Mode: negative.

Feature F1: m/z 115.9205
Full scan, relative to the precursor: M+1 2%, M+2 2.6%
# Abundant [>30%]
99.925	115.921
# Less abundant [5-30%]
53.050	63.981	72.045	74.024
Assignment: Not annotated. Eluted at 4.5 min. CE 35.

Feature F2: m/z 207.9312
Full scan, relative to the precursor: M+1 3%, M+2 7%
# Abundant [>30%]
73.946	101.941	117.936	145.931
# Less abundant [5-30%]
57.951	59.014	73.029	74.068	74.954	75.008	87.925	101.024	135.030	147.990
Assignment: Likely inorganic or metal-containing ion. Eluted at 4.5 min. CE 35.

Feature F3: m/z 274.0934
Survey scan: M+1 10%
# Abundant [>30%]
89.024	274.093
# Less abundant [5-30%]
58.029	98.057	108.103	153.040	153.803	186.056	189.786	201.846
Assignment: Tentatively CC(O)=NC1C2OCC(O2)C(O)C1OC(C)C(=O)O (C11H17NO7, [M-H]-). Eluted at 4.5 min. CE 35.
Structure candidates for C11H17NO7 [M-H]-, most likely first: CC(O)=NC1C2OCC(O2)C(O)C1OC(C)C(=O)O (0.58) | CC(=O)NC1C2COC(O2)C(O)C1OC(C)C(=O)O (0.06) | CC(C)=CC(=O)NC1OC(C(=O)O)C(O)C(O)C1O (0.03) | other (0.33)
Peak formulas, by exact mass: m/z 274.093 C11H16NO7- precursor | m/z 153.040 C4H9O6- | m/z 89.024 C3H5O3- | m/z 58.029 C2H4NO-

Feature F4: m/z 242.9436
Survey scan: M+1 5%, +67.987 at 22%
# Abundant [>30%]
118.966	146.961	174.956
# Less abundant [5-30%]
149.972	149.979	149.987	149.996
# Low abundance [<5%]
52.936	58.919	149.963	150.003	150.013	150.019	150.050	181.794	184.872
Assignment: Likely inorganic or metal-containing ion. Eluted at 4.5 min. CE 35.

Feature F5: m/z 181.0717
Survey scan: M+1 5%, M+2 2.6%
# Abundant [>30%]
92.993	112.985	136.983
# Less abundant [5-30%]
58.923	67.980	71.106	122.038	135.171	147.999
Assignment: Tentative composition C6H13O6-. Much of the strong signal is not assigned to this ion. Eluted at 4.5 min. CE 35.

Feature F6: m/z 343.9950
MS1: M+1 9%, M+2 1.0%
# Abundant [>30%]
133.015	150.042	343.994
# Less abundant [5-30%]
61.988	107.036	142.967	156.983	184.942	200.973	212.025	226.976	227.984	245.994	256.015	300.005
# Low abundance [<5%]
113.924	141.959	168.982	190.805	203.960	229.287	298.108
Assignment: Likely inorganic or metal-containing ion. A better scan would help confirm this. Eluted at 4.5 min. CE 35.

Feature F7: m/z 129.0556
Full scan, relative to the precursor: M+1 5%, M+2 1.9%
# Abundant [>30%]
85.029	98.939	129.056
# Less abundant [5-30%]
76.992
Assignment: Tentative composition C6H9O3-. Eluted at 4.5 min. CE 35.

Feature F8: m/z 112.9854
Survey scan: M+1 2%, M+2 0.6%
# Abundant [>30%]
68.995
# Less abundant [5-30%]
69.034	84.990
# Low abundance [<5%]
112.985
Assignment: [M-H]- of C2HF3O2, probably Trifluoroacetic acid, O=C(O)C(F)(F)F. Likely class: Carboxylic acids and derivatives. Eluted at 4.5 min. CE 35.
Structure candidates for C2HF3O2 [M-H]-, most likely first: Trifluoroacetic acid, O=C(O)C(F)(F)F (0.81) | other (0.19)
Peak formulas, by exact mass: m/z 112.985 C2F3O2- precursor | m/z 84.990 CF3O- (CO lost) | m/z 68.995 CF3- (CO2 lost)

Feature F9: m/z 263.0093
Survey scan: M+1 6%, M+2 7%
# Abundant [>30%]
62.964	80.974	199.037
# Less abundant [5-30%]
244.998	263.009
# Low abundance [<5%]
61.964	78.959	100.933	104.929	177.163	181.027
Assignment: Tentative composition C5H13O8P2-. Eluted at 4.5 min. CE 35.
Peak formulas, by exact mass: m/z 263.009 C5H13O8P2- precursor | m/z 244.998 C5H11O7P2- (H2O lost) | m/z 181.027 C5H10O5P- (H3O3P lost) | m/z 80.974 H2O3P- | m/z 78.959 O3P-

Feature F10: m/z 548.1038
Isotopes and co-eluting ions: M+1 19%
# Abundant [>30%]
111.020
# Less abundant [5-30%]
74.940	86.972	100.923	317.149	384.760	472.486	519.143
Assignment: Tentative composition C18H23N5O13P-. Eluted at 4.6 min. CE 35.
Structure candidates for C18H24N5O13P [M-H]-, most likely first: Nc1ccn(C2OC(CO)C(OP(=O)(O)OCC3OC(n4ccc(=O)[nH]c4=O)C(O)C3O)C2O)c(=O)n1 (0.46) | Nc1ccn(C2OC(COP(=O)(O)OC3C(CO)OC(n4ccc(=O)[nH]c4=O)C3O)C(O)C2O)c(=O)n1 (0.04) | other (0.50)
Peak formulas, by exact mass: m/z 317.149 C17H21N2O4- | m/z 111.020 C4H3N2O2-

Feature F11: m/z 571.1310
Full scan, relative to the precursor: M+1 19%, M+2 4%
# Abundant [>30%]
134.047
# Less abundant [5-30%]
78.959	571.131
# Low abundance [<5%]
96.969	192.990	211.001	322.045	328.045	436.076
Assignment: [M-H]- of C19H25N8O11P; a weak lead is Nc1ccn(C2OC(COP(=O)(O)OC3C(CO)OC(n4cnc5c(N)ncnc54)C3O)C(O)C2O)c(=O)n1 or something close to it. Likely class: Pyrimidine nucleotides. Eluted at 4.5 min. CE 35.
Structure candidates for C19H25N8O11P [M-H]-, most likely first: Nc1ccn(C2OC(COP(=O)(O)OC3C(CO)OC(n4cnc5c(N)ncnc54)C3O)C(O)C2O)c(=O)n1 (0.28) | CpA, Nc1ccn(C2OC(CO)C(OP(=O)(O)OCC3OC(n4cnc5c(N)ncnc54)C(O)C3O)C2O)c(=O)n1 (0.20) | Nc1ccn(C2OC(CO)C(O)C2OP(=O)(O)OCC2OC(n3cnc4c(N)ncnc43)C(O)C2O)c(=O)n1 (0.13) | Nc1ccn(C2OC(COP(=O)(O)OC3C(O)C(CO)OC3n3cnc4c(N)ncnc43)C(O)C2O)c(=O)n1 (0.07) | other (0.32)
Peak formulas, by exact mass: m/z 571.131 C19H24N8O11P- precursor | m/z 134.047 C5H4N5- | m/z 96.969 H2O4P- | m/z 78.959 O3P-

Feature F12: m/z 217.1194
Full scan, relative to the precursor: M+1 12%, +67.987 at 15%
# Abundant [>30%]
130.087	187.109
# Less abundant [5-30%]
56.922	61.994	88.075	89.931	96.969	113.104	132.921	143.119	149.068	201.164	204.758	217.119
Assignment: [M-H]- of C9H18N2O4; a weak lead is Serylleucine, CC(C)CC(NC(=O)C(N)CO)C(=O)O or something close to it. Likely class: Carboxylic acids and derivatives. Eluted at 4.6 min. CE 35.
Structure candidates for C9H18N2O4 [M-H]-, most likely first: Serylleucine, CC(C)CC(NC(=O)C(N)CO)C(=O)O (0.36) | Ser-Ile, CCC(C)C(NC(=O)C(N)CO)C(=O)O (0.07) | isoleucylserine, CCC(C)C(N)C(=O)NC(CO)C(=O)O (0.07) | Leu-Ser, CC(C)CC(N)C(=O)NC(CO)C(=O)O (0.05) | other (0.45)
Peak formulas, by exact mass: m/z 217.119 C9H17N2O4- precursor | m/z 187.109 C8H15N2O3- (CH2O lost) | m/z 143.119 C7H15N2O- (C2H2O3 lost) | m/z 130.087 C6H12NO2- (C3H5NO2 lost)

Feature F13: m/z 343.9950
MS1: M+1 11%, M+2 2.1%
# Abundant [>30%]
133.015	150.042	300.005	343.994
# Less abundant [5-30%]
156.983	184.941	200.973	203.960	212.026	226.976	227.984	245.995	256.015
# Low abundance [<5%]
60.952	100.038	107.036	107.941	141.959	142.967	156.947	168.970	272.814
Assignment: Likely inorganic or metal-containing ion. A better scan would help confirm this. Eluted at 4.6 min. CE 35.

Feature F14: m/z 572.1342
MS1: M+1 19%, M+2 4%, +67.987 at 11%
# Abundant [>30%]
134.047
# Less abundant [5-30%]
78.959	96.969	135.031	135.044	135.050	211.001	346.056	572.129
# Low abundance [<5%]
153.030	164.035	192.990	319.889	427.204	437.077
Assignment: [M-H]- of C19H25N8O11P; a weak lead is Nc1ccn(C2OC(COP(=O)(O)OC3C(CO)OC(n4cnc5c(N)ncnc54)C3O)C(O)C2O)c(=O)n1 or something close to it. Likely class: Pyrimidine nucleotides. What was isolated is the M+1 isotope of that ion. Eluted at 4.6 min. CE 35.

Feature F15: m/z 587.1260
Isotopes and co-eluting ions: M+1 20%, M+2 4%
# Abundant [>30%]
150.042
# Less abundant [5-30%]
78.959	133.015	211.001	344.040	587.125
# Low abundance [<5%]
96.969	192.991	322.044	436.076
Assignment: [M-H]- of C19H25N8O12P; a weak lead is Nc1ccn(C2OC(COP(=O)(O)OC3C(CO)OC(n4cnc5c(=O)[nH]c(N)nc54)C3O)C(O)C2O)c(=O)n1 or something close to it. Eluted at 4.6 min. CE 35.
Structure candidates for C19H25N8O12P [M-H]-, most likely first: Nc1ccn(C2OC(COP(=O)(O)OC3C(CO)OC(n4cnc5c(=O)[nH]c(N)nc54)C3O)C(O)C2O)c(=O)n1 (0.42) | Nc1ccn(C2OC(CO)C(OP(=O)(O)OCC3OC(n4cnc5c(=O)[nH]c(N)nc54)C(O)C3O)C2O)c(=O)n1 (0.24) | N=c1ccn(C2OC(CO)C(O)C2OP(=O)(O)OCC2OC(n3cnc4c(O)nc(=N)[nH]c43)C(O)C2O)c(O)n1 (0.08) | Nc1ccn(C2OC(COP(=O)(O)OC3C(O)C(CO)OC3n3cnc4c(=O)[nH]c(N)nc43)C(O)C2O)c(=O)n1 (0.04) | Nc1ccn(C2OC(COP(=O)(O)OCC3OC(n4cnc5c(=O)[nH]c(N)nc54)C(O)C3O)C(O)C2O)c(=O)n1 (0.04) | other (0.18)
Peak formulas, by exact mass: m/z 587.125 C19H24N8O12P- precursor | m/z 211.001 C5H8O7P- | m/z 150.042 C5H4N5O- | m/z 96.969 H2O4P- | m/z 78.959 O3P-

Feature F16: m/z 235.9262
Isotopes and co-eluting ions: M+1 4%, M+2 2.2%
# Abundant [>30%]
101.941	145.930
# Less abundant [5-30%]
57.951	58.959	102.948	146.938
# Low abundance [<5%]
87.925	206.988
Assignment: Likely inorganic or metal-containing ion. Eluted at 4.5 min. CE 35.

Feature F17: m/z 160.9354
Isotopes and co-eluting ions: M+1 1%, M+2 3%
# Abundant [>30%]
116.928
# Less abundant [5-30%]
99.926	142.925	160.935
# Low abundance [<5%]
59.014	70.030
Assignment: Likely inorganic or metal-containing ion. Eluted at 4.6 min. CE 35.

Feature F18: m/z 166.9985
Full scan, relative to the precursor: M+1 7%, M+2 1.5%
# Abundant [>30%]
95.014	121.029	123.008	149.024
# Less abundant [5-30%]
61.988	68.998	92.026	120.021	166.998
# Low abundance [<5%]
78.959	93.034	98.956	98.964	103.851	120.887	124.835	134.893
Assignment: Likely formula C7H4O5 ([M-H]-, ion C7H3O5-). A better scan would help confirm this. Eluted at 4.6 min. CE 35.
Structure candidates for C7H4O5 [M-H]-, most likely first: 6-formyl-4-oxopyran-2-carboxylic acid, O=Cc1cc(=O)cc(C(=O)O)o1 (0.11) | O=C(O)C1=CC(=O)C(O)=CC1=O (in silico) (0.07) | 2-oxo-3-(5-oxofuran-2-ylidene)propanoic acid, O=C1C=CC(=CC(=O)C(=O)O)O1 (0.05) | other (0.77)
Peak formulas, by exact mass: m/z 166.998 C7H3O5- precursor | m/z 95.014 C5H3O2- (C2O3 lost) | m/z 68.998 C3HO2- (C4H2O3 lost)

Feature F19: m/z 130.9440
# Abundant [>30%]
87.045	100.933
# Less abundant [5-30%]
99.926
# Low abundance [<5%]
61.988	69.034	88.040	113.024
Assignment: Likely inorganic or metal-containing ion. A better scan would help confirm this. The spectrum may be mixed. Eluted at 4.5 min. CE 35.

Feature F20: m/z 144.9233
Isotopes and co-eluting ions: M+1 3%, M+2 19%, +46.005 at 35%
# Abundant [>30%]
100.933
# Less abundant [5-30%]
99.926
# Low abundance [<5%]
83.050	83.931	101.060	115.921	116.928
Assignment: Likely inorganic or metal-containing ion. Eluted at 4.6 min. CE 35.

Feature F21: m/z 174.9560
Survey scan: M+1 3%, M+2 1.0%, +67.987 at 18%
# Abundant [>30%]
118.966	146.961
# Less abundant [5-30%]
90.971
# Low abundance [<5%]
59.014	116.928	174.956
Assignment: Probably not a sample metabolite as such: calcium adduct ion, CaC3H3O6-. Eluted at 4.5 min. CE 35.

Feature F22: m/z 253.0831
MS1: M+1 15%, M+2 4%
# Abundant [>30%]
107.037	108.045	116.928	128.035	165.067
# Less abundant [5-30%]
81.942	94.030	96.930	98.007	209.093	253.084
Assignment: Likely formula C11H14N2O5 ([M-H]-, ion C11H13N2O5-). A better scan would help confirm this. Eluted at 4.6 min. CE 35.
Structure candidates for C11H14N2O5 [M-H]-, most likely first: CC(O)C(N)C(=O)Nc1ccc(O)c(C(=O)O)c1 (in silico) (0.20) | other (0.80)
Peak formulas, by exact mass: m/z 253.084 C11H13N2O5- precursor | m/z 209.093 C10H13N2O3- (CO2 lost) | m/z 165.067 C8H9N2O2- (C3H4O3 lost) | m/z 128.035 C5H6NO3- | m/z 108.045 C6H6NO- | m/z 107.037 C6H5NO-• | m/z 94.030 C5H4NO-

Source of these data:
Species: Homo sapiens
MS platform: Thermo Fusion Tribrid Orbitrap
Preparation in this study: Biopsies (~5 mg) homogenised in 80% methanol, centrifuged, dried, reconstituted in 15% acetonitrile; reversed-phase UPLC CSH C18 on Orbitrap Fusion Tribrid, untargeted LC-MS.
Clinical group: ulcerative colitis
Treatment: after FMT-AID
Material: colon biopsy
Sample: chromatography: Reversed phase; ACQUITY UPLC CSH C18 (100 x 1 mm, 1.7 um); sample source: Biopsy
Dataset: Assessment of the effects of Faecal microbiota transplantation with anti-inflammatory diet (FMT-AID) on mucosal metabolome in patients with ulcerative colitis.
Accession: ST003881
